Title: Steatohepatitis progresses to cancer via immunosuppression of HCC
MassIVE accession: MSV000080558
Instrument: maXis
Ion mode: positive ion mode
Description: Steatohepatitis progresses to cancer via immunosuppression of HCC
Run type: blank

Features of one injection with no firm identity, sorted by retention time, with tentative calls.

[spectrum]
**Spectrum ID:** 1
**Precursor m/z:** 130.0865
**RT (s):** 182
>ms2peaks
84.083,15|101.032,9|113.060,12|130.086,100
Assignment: Composition C6H12NO2+; not identified further.

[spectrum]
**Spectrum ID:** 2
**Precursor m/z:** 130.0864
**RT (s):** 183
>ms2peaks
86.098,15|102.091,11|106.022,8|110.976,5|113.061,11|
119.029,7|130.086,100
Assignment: Composition C6H12NO2+; not identified further.

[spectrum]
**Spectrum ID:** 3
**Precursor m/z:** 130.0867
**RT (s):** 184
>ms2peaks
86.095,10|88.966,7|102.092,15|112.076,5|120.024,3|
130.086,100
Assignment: Ion C6H12NO2+, likely [M+H]+ of C6H11NO2; structure open. Estimated probability 0.86.
Chance of each structure for C6H11NO2 [M+H]+: 3-ethyl-3-hydroxypyrrolidin-2-one, CCC1(O)CCNC1=O 5% | N-[(3S)-2-oxopentan-3-yl]formamide, CCC(NC=O)C(C)=O 4% | N-(2-oxopentyl)formamide, CCCC(=O)CNC=O 4% | none of these 87%
Peak formulas, by exact mass: 130.086 C6H12NO2+ (precursor) | 112.076 C6H10NO+ | 102.092 C5H12NO+ | 86.095 C5H12N+

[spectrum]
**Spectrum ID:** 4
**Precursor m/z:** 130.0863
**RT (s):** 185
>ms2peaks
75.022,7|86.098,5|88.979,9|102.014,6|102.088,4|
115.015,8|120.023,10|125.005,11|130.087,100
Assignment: Best ion formula, uncertain: C6H12NO2+.

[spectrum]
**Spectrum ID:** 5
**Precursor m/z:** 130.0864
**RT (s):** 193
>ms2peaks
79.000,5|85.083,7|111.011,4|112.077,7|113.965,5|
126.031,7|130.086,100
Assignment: Ion C6H12NO2+, likely [M+H]+ of C6H11NO2; structure open.

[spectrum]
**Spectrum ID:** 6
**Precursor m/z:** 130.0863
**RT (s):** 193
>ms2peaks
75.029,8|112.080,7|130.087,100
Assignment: Composition C6H12NO2+; not identified further. This scan alone may not settle the call.

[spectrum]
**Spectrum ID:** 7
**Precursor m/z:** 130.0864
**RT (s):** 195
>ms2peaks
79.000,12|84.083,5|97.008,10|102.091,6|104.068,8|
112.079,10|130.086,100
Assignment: Ion C6H12NO2+, likely [M+H]+ of C6H11NO2; structure open.

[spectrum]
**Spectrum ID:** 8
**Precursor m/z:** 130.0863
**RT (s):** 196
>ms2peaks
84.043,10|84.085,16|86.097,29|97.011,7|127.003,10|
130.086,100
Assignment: Ion C6H12NO2+, likely [M+H]+ of C6H11NO2; structure open. Estimated probability 0.83.
Chance of each structure for C6H11NO2 [M+H]+: cycloleucine, NC1(C(=O)O)CCCC1 26% | none of these 74%
Peak formulas, by exact mass: 130.086 C6H12NO2+ (precursor) | 86.097 C5H12N+ | 84.043 C4H6NO+

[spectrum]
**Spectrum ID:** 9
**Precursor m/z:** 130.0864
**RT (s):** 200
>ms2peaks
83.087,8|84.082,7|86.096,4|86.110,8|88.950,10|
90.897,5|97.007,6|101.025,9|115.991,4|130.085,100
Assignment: Best ion formula, uncertain: C6H12NO2+.

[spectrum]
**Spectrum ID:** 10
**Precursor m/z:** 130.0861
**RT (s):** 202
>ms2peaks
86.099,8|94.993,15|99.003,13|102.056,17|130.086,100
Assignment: Ion C6H12NO2+, likely [M+H]+ of C6H11NO2; structure open.

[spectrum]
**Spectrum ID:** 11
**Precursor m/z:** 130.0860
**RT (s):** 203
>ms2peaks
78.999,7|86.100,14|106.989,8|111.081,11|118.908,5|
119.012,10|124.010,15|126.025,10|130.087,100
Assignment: Best ion formula, uncertain: C6H12NO2+.

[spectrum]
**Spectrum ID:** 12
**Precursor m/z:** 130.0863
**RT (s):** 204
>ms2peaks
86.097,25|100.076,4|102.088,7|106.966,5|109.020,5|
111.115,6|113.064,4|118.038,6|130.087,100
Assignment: Composition C6H12NO2+; not identified further.

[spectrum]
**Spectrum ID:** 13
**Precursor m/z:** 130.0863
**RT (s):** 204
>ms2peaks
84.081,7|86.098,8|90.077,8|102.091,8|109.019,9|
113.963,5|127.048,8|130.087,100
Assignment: Ion C6H12NO2+, likely [M+H]+ of C6H11NO2; structure open.

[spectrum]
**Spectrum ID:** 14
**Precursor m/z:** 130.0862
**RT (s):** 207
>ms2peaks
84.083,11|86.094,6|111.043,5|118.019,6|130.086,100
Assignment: Composition C6H12NO2+; not identified further.

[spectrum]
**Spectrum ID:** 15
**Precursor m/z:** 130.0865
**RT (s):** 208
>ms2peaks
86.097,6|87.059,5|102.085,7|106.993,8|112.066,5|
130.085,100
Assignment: Composition C6H12NO2+; not identified further.
